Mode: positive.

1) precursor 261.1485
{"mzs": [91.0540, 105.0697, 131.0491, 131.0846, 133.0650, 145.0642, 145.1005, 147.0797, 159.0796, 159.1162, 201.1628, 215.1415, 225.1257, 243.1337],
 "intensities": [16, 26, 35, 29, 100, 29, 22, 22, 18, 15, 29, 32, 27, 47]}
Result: Ion formula C16H21O3+; adduct and structure open. A better scan would help confirm this. Retention time: 650 s. CE 32.
Annotated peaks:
91.0540 C7H7+ loss of C9H14O3
105.0697 C8H9+ loss of C8H12O3
131.0491 C9H7O+ loss of C7H14O2
133.0650 C9H9O+ loss of C7H12O2
145.0642 C10H9O+ loss of C6H12O2
145.1005 C11H13+ loss of C5H8O3
147.0797 C10H11O+ loss of C6H10O2
159.0796 C11H11O+ loss of C5H10O2
159.1162 C12H15+ loss of C4H6O3

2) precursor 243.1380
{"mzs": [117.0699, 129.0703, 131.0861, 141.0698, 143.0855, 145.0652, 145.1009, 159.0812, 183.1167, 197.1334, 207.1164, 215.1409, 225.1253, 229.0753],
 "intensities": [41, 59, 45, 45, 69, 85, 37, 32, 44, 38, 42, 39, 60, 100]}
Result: Neutral losses: 2 H2O to 207.1164, CH2O2 to 197.1334, C2H4O2 to 183.1167. By mass alone: 145.1009 C11H13+, 143.0855 C11H11+, 141.0698 C11H9+, 131.0861 C10H11+, 129.0703 C10H9+, 117.0699 C9H9+. Retention time: 650 s. CE 32.

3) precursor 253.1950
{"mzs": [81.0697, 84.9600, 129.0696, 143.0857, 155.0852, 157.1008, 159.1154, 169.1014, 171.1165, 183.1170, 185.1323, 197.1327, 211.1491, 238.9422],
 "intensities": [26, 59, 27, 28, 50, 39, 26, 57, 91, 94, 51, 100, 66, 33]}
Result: Tentative formulas, best first: C19H25+ 0.86. If C19H25+: assigned ions: 211.1491 C16H19+, 197.1327 C15H17+, 185.1323 C14H17+, 183.1170 C14H15+, 171.1165 C13H15+, 169.1014 C13H13+, 157.1008 C12H13+, 155.0852 C12H11+, 143.0857 C11H11+, 129.0696 C10H9+, 81.0697 C6H9+. Neutral losses: C3H6 to 211.1491, C4H8 to 197.1327, C5H8 to 185.1323. Retention time: 650 s. CE 32.

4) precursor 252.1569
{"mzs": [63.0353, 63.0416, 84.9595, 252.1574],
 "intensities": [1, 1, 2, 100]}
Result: Ion formula C12H23NNaO3+; adduct and structure open. This ion alone may not settle the call. Retention time: 651 s. CE 32.

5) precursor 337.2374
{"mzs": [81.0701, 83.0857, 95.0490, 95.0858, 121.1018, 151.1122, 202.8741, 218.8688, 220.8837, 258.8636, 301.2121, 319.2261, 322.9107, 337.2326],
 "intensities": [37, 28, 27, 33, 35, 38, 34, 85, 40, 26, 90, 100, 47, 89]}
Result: Neutral losses: H2O to 319.2261. By mass alone: 151.1122 C10H15O+, 121.1018 C9H13+, 95.0858 C7H11+, 95.0490 C6H7O+, 83.0857 C6H11+, 81.0701 C6H9+. Retention time: 653 s. CE 32.

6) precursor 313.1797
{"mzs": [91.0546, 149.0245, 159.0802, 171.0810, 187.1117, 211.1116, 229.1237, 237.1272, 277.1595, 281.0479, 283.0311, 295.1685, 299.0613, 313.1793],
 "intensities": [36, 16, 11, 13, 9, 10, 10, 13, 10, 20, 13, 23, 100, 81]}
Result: By mass alone: 91.0546 C7H7+. Possible markers: 91.0546 (benzyl or tropylium). The spectrum may be mixed. Retention time: 653 s. CE 32.

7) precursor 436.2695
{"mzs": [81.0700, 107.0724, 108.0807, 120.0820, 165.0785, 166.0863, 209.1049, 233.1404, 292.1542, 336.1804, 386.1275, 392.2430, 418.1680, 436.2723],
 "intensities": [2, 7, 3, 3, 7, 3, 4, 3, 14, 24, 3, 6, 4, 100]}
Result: Tentative formulas, best first: C24H38NO6+ 0.53. If C24H38NO6+: main product ions: 392.2430 C22H34NO5+, 336.1804 C18H26NO5+, 292.1542 C16H22NO4+, 166.0863 C9H12NO2+, 81.0700 C6H9+. Retention time: 654 s. CE 32.

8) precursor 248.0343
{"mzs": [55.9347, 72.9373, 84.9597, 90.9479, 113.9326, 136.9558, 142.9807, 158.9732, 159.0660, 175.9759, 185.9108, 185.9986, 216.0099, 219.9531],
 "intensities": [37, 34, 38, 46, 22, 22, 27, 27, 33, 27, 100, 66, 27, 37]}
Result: Reads as inorganic or metal-containing ion. Retention time: 654 s. CE 32.

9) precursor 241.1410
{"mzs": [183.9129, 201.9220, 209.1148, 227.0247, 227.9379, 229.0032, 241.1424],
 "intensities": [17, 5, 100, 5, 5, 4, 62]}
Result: Tentative composition C11H22NaO4+. A better scan would help confirm this. Retention time: 654 s. CE 32.
Annotated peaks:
209.1148 C10H18NaO3+ loss of CH4O
241.1424 C11H22NaO4+ precursor

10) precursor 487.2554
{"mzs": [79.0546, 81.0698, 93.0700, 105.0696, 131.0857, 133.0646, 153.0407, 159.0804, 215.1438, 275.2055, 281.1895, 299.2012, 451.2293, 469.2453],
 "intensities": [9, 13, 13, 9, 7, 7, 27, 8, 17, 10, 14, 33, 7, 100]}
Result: Tentative composition C25H35N4O6+. Retention time: 654 s. CE 32.
Annotated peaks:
79.0546 C6H7+
81.0698 C6H9+
93.0700 C7H9+
105.0696 C8H9+
131.0857 C10H11+
133.0646 C9H9O+
153.0407 C5H5N4O2+
159.0804 C11H11O+
215.1438 C15H19O+
281.1895 C20H25O+
299.2012 C20H27O2+ loss of C5H8N4O4
469.2453 C25H33N4O5+ loss of H2O

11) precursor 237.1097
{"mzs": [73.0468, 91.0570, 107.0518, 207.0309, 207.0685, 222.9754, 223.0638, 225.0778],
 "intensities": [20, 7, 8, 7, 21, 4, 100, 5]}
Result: Reads as siloxane background ion. The spectrum may be mixed. Retention time: 655 s. CE 32.

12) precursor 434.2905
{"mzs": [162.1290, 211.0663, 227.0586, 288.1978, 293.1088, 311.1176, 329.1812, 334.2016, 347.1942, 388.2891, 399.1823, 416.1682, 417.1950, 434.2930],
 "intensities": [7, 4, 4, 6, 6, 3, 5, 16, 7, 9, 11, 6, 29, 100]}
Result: Tentative composition C25H40NO5+. Retention time: 655 s. CE 32.

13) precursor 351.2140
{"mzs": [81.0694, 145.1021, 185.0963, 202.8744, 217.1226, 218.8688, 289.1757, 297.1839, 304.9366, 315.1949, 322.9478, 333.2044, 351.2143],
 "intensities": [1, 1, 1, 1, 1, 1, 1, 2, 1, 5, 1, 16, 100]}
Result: Tentatively 6(A)-F1t-PhytoP, CCCCCC1C(O)CC(O)C1C=CC(O)CCCCC(=O)O or a related isomer (C18H32O5, [M+Na]+). Retention time: 656 s. CE 32.
Annotated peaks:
81.0694 C6H9+
145.1021 C11H13+
185.0963 C13H13O+ loss of C5H19NaO4
333.2044 C18H30NaO4+ loss of H2O
351.2143 C18H32NaO5+ precursor

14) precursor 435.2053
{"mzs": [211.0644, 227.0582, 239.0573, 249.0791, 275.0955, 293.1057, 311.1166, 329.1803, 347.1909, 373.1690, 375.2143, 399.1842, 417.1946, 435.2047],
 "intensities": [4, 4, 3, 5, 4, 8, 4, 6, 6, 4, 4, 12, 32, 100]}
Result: Tentative formulas, best first: C21H31N4O4S+ 0.08. Neutral losses: H2O to 417.1946, 2 H2O to 399.1842. Retention time: 656 s. CE 32.

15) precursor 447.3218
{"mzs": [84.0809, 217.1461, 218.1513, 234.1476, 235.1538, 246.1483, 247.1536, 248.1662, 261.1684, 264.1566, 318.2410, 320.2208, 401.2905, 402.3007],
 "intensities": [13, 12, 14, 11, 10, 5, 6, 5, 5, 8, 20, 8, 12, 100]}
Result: Tentative composition C26H43N2O4+. This ion alone may not settle the call. Retention time: 656 s. CE 32.
Annotated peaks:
84.0809 C5H10N+
217.1461 C14H19NO+•
246.1483 C15H20NO2+
402.3007 C25H40NO3+ loss of CH3NO

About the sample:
Source: Homo sapiens
Mass spectrometer: Thermo Q Exactive HF-X Orbitrap
Preparation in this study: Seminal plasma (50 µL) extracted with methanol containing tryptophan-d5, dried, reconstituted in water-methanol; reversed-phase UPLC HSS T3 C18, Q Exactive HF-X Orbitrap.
Material: seminal plasma
Birth outcome: Not-live birth
Clinical group: normal semen quality
Run details: seminal quality: NSQ
Dataset: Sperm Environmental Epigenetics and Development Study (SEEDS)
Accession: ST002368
